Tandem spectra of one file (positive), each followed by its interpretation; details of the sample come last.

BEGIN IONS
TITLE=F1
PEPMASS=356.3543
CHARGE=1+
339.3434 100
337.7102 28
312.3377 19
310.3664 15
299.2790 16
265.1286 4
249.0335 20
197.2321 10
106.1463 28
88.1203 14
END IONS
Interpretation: Ion formula probably C22H46NO2+. Much of the strong signal is not assigned to this ion. Elutes at 617 s.

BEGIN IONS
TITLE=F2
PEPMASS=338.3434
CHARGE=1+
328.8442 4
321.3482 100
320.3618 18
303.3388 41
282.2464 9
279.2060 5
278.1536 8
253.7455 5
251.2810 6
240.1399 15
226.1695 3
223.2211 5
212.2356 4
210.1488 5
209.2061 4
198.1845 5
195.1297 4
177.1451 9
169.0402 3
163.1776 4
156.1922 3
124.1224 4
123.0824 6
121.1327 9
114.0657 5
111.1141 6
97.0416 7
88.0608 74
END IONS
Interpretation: The ion is C22H44NO+. A better scan would help confirm this. Much of the strong signal is not assigned to this ion. Elutes at 605 s.

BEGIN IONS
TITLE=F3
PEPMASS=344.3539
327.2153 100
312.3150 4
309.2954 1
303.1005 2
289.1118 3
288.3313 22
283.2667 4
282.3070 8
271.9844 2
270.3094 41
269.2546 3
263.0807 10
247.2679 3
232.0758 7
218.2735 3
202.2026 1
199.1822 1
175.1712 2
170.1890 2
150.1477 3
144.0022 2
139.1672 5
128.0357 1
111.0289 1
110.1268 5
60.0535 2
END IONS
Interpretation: Ion formula probably C21H46NO2+. Much of the strong signal is not assigned to this ion. Elutes at 608 s.

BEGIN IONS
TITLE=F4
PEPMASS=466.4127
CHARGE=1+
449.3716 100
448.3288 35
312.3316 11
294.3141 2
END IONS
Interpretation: The ion is C25H56NO6+. A better scan would help confirm this. Elutes at 616 s.

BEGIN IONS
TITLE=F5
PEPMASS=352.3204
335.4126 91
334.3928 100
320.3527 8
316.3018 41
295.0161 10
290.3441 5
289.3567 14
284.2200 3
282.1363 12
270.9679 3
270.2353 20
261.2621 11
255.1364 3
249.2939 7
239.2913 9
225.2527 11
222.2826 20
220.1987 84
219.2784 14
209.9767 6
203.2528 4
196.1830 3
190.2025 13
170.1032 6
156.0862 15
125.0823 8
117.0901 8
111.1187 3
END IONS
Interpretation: Ion formula probably C20H43NNaO2+. Another ion of the same compound would help confirm this. Much of the strong signal is not assigned to this ion. Elutes at 608 s.

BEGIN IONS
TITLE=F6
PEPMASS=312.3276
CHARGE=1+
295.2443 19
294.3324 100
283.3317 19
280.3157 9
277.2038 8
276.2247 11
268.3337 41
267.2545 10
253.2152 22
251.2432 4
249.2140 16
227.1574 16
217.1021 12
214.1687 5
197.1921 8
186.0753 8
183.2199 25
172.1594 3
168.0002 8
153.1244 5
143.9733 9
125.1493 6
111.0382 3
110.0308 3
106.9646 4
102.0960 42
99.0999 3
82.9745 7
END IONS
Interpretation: Ion formula probably C20H42NO+. Much of the strong signal is not assigned to this ion. Elutes at 607 s.

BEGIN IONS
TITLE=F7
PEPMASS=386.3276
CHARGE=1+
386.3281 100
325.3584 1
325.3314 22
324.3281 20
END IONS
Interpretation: Ion formula probably C22H44NO4+. A better scan would help confirm this. Elutes at 603 s.

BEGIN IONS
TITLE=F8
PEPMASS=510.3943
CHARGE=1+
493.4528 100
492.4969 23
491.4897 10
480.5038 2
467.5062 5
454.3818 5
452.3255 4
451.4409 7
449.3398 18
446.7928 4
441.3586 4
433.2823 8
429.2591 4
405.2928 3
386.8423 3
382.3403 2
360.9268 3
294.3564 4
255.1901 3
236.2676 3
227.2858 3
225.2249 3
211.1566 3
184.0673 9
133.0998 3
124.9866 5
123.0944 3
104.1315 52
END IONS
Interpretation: Ion formula probably C26H57NO6P+. Much of the strong signal is not assigned to this ion. Elutes at 612 s.

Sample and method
Species: Homo sapiens
Acquired on: LTQ Orbitrap Velos
Preparation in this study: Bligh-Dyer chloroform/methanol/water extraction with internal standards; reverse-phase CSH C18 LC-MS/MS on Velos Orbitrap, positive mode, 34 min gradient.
Strain: HEK293T
Time: 48 h
Material: cells
Dataset: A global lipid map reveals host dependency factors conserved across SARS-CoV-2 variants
